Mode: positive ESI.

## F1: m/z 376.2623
mz[376.262]=1.000 (C21H34N3O3+ precursor); mz[57.071]=0.441 (C4H9+ from *C(C)(C)C); mz[302.189]=0.151 (C17H24N3O2+); mz[209.130]=0.094 (C11H17N2O2+); mz[293.188]=0.088; mz[275.177]=0.076 (C16H23N2O2+ from *c1cc(NC(=O)C(C)(C)C)cc(NC(=O)C(C)(C)C)c1); mz[292.205]=0.075; mz[125.072]=0.043 (C6H9N2O+); mz[126.056]=0.038 (C6H8NO2+); mz[218.131]=0.034
Assignment: Likely CC(C)(C)C(=O)Nc1cc(NC(=O)C(C)(C)C)cc(NC(=O)C(C)(C)C)c1 (C21H33N3O3, [M+H]+). Class: Benzene and substituted derivatives. tR 6.6 min.
Chance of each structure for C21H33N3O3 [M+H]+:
CC(C)(C)C(=O)Nc1cc(NC(=O)C(C)(C)C)cc(NC(=O)C(C)(C)C)c1, p=0.75
not listed, p=0.25

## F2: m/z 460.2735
mz[119.087]=1.000 (C9H11+); mz[135.082]=0.206 (C9H11O+); mz[107.087]=0.141 (C8H11+); mz[415.215]=0.081 (C24H31O6+); mz[69.034]=0.052 (C4H5O+); mz[281.141]=0.040 (C15H21O5+); mz[91.055]=0.038; mz[83.050]=0.022; mz[129.056]=0.021; mz[85.029]=0.020
Assignment: Tentative composition C26H38NO6+. A better scan would help confirm this. tR 6.7 min.

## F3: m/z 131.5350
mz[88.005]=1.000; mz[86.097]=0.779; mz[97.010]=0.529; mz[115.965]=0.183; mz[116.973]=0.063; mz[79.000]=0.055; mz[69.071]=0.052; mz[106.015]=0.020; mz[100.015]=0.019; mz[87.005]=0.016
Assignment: No confident match or formula. tR 6.7 min.

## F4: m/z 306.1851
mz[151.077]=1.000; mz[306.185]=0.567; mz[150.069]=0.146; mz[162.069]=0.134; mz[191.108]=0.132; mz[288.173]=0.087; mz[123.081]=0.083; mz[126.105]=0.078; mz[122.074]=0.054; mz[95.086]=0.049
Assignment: Candidate ion formulas, none certain: C13H28N3O3S+ (100% of fragment height). tR 6.4 min.

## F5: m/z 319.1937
mz[165.092]=1.000 (C10H13O2+); mz[301.183]=0.311 (C19H25O3+); mz[203.108]=0.296 (C13H15O2+); mz[283.171]=0.178 (C19H23O2+); mz[149.098]=0.173 (C10H13O+); mz[319.192]=0.133 (C19H27O4+ precursor); mz[137.097]=0.117 (C9H13O+); mz[189.092]=0.112 (C12H13O2+); mz[55.055]=0.101 (C4H7+); mz[177.093]=0.098 (C11H13O2+)
Assignment: C19H27O4+; most likely C19H26O4 as [M+H]+. No structure assigned. A better scan would help confirm this. tR 6.7 min.

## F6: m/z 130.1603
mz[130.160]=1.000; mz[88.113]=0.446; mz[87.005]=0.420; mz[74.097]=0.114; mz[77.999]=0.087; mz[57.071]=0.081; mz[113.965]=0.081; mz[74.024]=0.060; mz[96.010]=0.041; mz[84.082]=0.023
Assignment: Ion formula C8H20N+; adduct and structure open. A better scan would help confirm this. tR 6.6 min.

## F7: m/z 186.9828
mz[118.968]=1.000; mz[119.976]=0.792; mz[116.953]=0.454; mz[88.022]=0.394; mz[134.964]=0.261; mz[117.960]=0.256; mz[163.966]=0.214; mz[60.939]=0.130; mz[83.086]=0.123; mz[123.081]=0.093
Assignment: Likely inorganic or metal-containing ion. tR 6.7 min.

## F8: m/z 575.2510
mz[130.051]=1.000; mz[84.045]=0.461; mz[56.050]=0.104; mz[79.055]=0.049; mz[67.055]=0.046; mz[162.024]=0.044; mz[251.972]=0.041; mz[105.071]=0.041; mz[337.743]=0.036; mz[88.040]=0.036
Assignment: Fragments with one fitting formula: 84.045 C4H6NO+, 56.050 C3H6N+. tR 6.4 min.

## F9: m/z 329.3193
mz[268.266]=1.000 (C17H34NO+); mz[98.985]=0.300; mz[329.319]=0.227 (C19H41N2O2+ precursor); mz[57.071]=0.079 (C4H9+); mz[71.086]=0.055 (C5H11+); mz[85.102]=0.041 (C6H13+); mz[95.086]=0.040; mz[109.041]=0.023; mz[190.815]=0.022; mz[109.102]=0.022
Assignment: [M+H]+ of C19H40N2O2; a weak lead is N,N-dimethyl-3-(tetradecanoylamino)propan-1-amine oxide, CCCCCCCCCCCCCC(=O)NCCC[N+](C)(C)[O-] or something close to it. A better scan would help confirm this. tR 6.6 min.
Chance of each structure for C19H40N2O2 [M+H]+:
N,N-dimethyl-3-(tetradecanoylamino)propan-1-amine oxide, CCCCCCCCCCCCCC(=O)NCCC[N+](C)(C)[O-], p=0.60
not listed, p=0.40

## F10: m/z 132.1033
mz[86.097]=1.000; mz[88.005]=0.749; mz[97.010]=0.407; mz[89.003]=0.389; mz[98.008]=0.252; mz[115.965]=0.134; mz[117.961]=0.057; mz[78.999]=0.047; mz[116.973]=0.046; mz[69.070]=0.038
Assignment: Tentative composition C6H14NO2+. A better scan would help confirm this. Some main peaks are unassigned, so the spectrum may be mixed. tR 6.3 min.

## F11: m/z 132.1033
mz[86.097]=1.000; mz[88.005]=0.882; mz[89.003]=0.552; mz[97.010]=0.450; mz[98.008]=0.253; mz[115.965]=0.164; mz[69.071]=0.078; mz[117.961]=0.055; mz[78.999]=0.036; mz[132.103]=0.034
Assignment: Ion formula C6H14NO2+; adduct and structure open. A better scan would help confirm this. Some main peaks are unassigned, so the spectrum may be mixed. tR 6.7 min.

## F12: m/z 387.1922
mz[175.015]=1.000; mz[331.129]=0.910 (C17H19N2O5+); mz[387.191]=0.377 (C21H27N2O5+ precursor); mz[83.049]=0.240 (C5H7O+); mz[57.070]=0.189 (C4H9+); mz[71.049]=0.124 (C4H7O+); mz[275.067]=0.118 (C13H11N2O5+); mz[231.077]=0.094 (C12H11N2O3+); mz[105.070]=0.089 (C8H9+); mz[101.059]=0.067 (C5H9O2+)
Assignment: Tentative composition C21H27N2O5+. tR 6.8 min.

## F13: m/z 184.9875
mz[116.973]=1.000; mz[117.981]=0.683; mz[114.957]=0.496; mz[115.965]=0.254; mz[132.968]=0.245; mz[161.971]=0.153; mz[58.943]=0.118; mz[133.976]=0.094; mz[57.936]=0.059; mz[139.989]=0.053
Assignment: Likely inorganic or metal-containing ion. tR 6.5 min.

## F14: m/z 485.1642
mz[391.121]=1.000 (C23H19O6+); mz[195.031]=0.917 (C9H7O5+); mz[177.020]=0.880 (C9H5O4+); mz[165.020]=0.674 (C8H5O4+); mz[107.050]=0.640 (C7H7O+); mz[379.120]=0.550 (C22H19O6+); mz[297.078]=0.374 (C17H13O5+); mz[109.029]=0.312 (C6H5O2+); mz[285.078]=0.267 (C16H13O5+); mz[271.062]=0.217 (C15H11O5+)
Assignment: C29H25O7+; most likely C29H24O7 as [M+H]+. No structure assigned. A better scan would help confirm this. tR 6.7 min.

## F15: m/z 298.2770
mz[280.266]=1.000 (C18H34NO+); mz[56.050]=0.194 (C3H6N+); mz[55.055]=0.190 (C4H7+); mz[69.071]=0.135 (C5H9+); mz[81.070]=0.125 (C6H9+); mz[95.086]=0.124 (C7H11+); mz[67.055]=0.120 (C5H7+); mz[83.086]=0.084 (C6H11+); mz[82.066]=0.061 (C5H8N+); mz[262.255]=0.054 (C18H32N+)
Assignment: Tentative composition C18H36NO2+. Another ion of the same compound would help confirm this. tR 6.4 min.

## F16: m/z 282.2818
mz[282.278]=1.000 (C18H36NO+ precursor); mz[56.050]=0.122 (C3H6N+); mz[55.054]=0.107 (C4H7+); mz[67.054]=0.106 (C5H7+); mz[69.070]=0.101 (C5H9+); mz[252.267]=0.101 (C17H34N+); mz[264.268]=0.082 (C18H34N+); mz[81.070]=0.082 (C6H9+); mz[57.070]=0.066 (C4H9+); mz[83.085]=0.063 (C6H11+)
Assignment: Tentative composition C18H36NO+. A better scan would help confirm this. tR 6.7 min.

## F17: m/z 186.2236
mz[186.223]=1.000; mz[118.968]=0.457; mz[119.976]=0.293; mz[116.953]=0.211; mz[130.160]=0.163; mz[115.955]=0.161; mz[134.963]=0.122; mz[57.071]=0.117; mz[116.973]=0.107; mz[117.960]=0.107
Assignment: Ion formula C12H28N+; adduct and structure open. Some main peaks are unassigned, so the spectrum may be mixed. tR 6.7 min.

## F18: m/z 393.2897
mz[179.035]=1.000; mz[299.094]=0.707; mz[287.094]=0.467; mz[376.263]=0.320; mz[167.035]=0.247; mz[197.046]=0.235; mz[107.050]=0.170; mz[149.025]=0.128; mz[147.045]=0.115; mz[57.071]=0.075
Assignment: Ion formula C21H37N4O3+; adduct and structure open. tR 6.6 min.

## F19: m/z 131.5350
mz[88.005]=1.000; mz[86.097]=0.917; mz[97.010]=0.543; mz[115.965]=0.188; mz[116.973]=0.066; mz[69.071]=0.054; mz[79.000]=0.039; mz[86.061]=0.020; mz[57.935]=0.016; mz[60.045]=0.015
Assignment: Unknown. tR 6.3 min.

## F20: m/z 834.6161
mz[355.266]=1.000 (C24H35O2+); mz[373.276]=0.634 (C24H37O3+); mz[426.325]=0.262 (C24H44NO5+); mz[213.166]=0.100 (C16H21+); mz[159.118]=0.080 (C12H15+); mz[119.087]=0.075 (C9H11+); mz[145.102]=0.075 (C11H13+); mz[95.086]=0.071 (C7H11+); mz[199.150]=0.067 (C15H19+); mz[107.086]=0.065 (C8H11+)
Assignment: [2M+NH4]+ of C24H40O5; best candidate, uncertain: cholic acid, CC(CCC(=O)O)C1CCC2C3C(O)CC4CC(O)CCC4(C)C3CC(O)C12C. Class: Steroids and steroid derivatives. Another ion of the same compound would help confirm this. tR 6.2 min.

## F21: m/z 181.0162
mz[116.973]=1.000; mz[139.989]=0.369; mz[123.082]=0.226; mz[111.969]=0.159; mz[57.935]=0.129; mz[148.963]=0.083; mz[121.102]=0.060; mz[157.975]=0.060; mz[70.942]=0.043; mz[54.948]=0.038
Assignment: Likely inorganic or metal-containing ion. tR 6.5 min.

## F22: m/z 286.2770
mz[268.266]=1.000 (C17H34NO+); mz[56.050]=0.184 (C3H6N+); mz[55.055]=0.143 (C4H7+); mz[81.071]=0.115 (C6H9+); mz[67.055]=0.110 (C5H7+); mz[238.255]=0.104 (C16H32N+); mz[69.071]=0.103 (C5H9+); mz[250.254]=0.083 (C17H32N+); mz[83.086]=0.080 (C6H11+); mz[79.055]=0.078 (C6H7+)
Assignment: C17H36NO2+; most likely C17H35NO2 as [M+H]+. No structure assigned. A better scan would help confirm this. tR 6.5 min.

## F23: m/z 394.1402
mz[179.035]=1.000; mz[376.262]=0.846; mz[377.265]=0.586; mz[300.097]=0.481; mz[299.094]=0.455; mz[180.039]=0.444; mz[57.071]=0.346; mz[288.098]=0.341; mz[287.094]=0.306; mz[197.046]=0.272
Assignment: Tentative composition C23H21O6+. What was isolated is the M+1 isotope of that ion. tR 6.6 min.

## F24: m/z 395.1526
mz[107.050]=1.000 (C7H7O+); mz[301.109]=0.461 (C17H17O5+); mz[195.067]=0.406 (C10H11O4+); mz[289.109]=0.206 (C16H17O5+); mz[177.056]=0.204 (C10H9O3+); mz[153.056]=0.190 (C8H9O3+); mz[183.067]=0.093 (C9H11O4+); mz[377.266]=0.065; mz[207.067]=0.048 (C11H11O4+); mz[149.061]=0.044 (C9H9O2+)
Assignment: [M+H]+ of C23H22O6; best candidate, uncertain: COc1cc(O)c(Cc2ccccc2O)c(O)c1C(=O)CCc1ccc(O)cc1. Class: Diarylheptanoids. tR 6.6 min.
Chance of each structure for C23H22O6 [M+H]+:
COc1cc(O)c(Cc2ccccc2O)c(O)c1C(=O)CCc1ccc(O)cc1, p=0.60
not listed, p=0.40

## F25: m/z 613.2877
mz[462.271]=1.000; mz[126.023]=0.626 (C2H8NO3S+); mz[480.282]=0.549; mz[498.292]=0.407 (C23H48NO6S2+); mz[337.255]=0.362; mz[209.134]=0.212; mz[319.245]=0.201; mz[516.303]=0.194 (C26H46NO7S+); mz[227.145]=0.173; mz[208.065]=0.132 (C7H14NO4S+)
Assignment: [M+NH4]+ of C26H45NO10S2; a weak lead is 3-Sulfocholyltaurine, CC(CCC(=O)NCCS(=O)(=O)O)C1CCC2C3C(O)CC4CC(OS(=O)(=O)O)CCC4(C)C3CC(O)C12C or something close to it. tR 6.2 min.
Chance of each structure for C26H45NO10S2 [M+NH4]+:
3-Sulfocholyltaurine, CC(CCC(=O)NCCS(=O)(=O)O)C1CCC2C3C(O)CC4CC(OS(=O)(=O)O)CCC4(C)C3CC(O)C12C, p=0.26
CC(CCC(=O)NCCS(=O)(=O)O)C1CCC2C3C(OS(=O)(=O)O)CC4CC(O)CCC4(C)C3CC(O)C12C, p=0.16
not listed, p=0.58

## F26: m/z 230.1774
mz[57.071]=1.000 (C4H9+); mz[213.150]=0.208 (C12H21O3+); mz[141.092]=0.167 (C8H13O2+); mz[99.081]=0.096 (C6H11O+); mz[165.964]=0.044; mz[195.140]=0.044 (C12H19O2+); mz[69.071]=0.042 (C5H9+); mz[129.092]=0.027; mz[120.966]=0.023; mz[137.097]=0.022
Assignment: C12H24NO3+; most likely C12H20O3 as [M+NH4]+. No structure assigned. A better scan would help confirm this. tR 6.3 min.

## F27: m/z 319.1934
mz[165.093]=1.000 (C10H13O2+); mz[301.182]=0.323 (C19H25O3+); mz[203.109]=0.313 (C13H15O2+); mz[319.193]=0.186 (C19H27O4+ precursor); mz[283.172]=0.175 (C19H23O2+); mz[149.097]=0.109 (C10H13O+); mz[137.098]=0.100 (C9H13O+); mz[177.093]=0.098 (C11H13O2+); mz[97.102]=0.084 (C7H13+); mz[55.055]=0.080 (C4H7+)
Assignment: C19H27O4+; most likely C19H26O4 as [M+H]+. No structure assigned. A better scan would help confirm this. tR 6.3 min.

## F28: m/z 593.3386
mz[180.103]=1.000 (C10H14NO2+); mz[303.173]=0.500; mz[344.175]=0.388 (C22H22N3O+); mz[593.337]=0.302 (C33H45N4O6+ precursor); mz[343.168]=0.233; mz[124.077]=0.196 (C7H10NO+); mz[285.162]=0.132; mz[468.252]=0.092; mz[164.072]=0.078 (C9H10NO2+); mz[136.077]=0.067 (C8H10NO+)
Assignment: Tentative composition C33H45N4O6+. A better scan would help confirm this. tR 6.3 min.
Chance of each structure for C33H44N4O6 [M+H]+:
CCC1=C(C)C(CC2=NC(=Cc3[nH]c(CC4NC(=O)C(C)C4CC)c(C)c3CCC(=O)O)C(CCC(=O)O)=C2C)NC1=O (in silico), p=0.10
not listed, p=0.90

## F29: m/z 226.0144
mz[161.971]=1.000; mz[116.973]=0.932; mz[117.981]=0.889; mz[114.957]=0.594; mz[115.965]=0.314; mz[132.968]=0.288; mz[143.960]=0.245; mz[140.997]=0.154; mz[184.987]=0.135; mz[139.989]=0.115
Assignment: Likely inorganic or metal-containing ion. tR 6.6 min.

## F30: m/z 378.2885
mz[343.250]=1.000 (C19H35O5+); mz[325.240]=0.686 (C19H33O4+); mz[287.224]=0.335 (C16H31O4+); mz[69.070]=0.293 (C5H9+); mz[81.071]=0.292 (C6H9+); mz[95.086]=0.281 (C7H11+); mz[83.086]=0.224 (C6H11+); mz[67.055]=0.216 (C5H7+); mz[55.055]=0.208 (C4H7+); mz[109.102]=0.195 (C8H13+)
Assignment: A weak lead: MG 16:1;O2, C19H36O6, [M+NH4]+. tR 6.7 min.

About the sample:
Organism: Mus musculus
Instrument: Q Exactive
Project: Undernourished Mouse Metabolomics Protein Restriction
